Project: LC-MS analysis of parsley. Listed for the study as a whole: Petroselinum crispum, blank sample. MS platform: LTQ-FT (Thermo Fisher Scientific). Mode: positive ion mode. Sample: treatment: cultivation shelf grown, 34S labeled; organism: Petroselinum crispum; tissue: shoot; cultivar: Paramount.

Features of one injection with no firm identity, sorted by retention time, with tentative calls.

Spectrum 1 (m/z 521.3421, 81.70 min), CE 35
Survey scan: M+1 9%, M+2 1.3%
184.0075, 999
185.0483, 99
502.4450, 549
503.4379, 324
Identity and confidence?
Tentative composition C26H51NO7P+. The selected precursor is its M+1 isotope peak. (p = 0.83)

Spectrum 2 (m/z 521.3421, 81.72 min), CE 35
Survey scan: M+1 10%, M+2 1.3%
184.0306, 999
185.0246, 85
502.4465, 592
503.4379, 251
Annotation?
Tentatively the lipid LPC 18:2 (C26H50NO7P, [M+H]+). The selected precursor is its M+1 isotope peak. (p = 0.63)

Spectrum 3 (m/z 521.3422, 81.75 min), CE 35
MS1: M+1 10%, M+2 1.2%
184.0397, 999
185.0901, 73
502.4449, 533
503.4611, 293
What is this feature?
Tentatively the lipid LPC 18:2 (C26H50NO7P, [M+H]+). The selected precursor is its M+1 isotope peak. (p = 0.65)
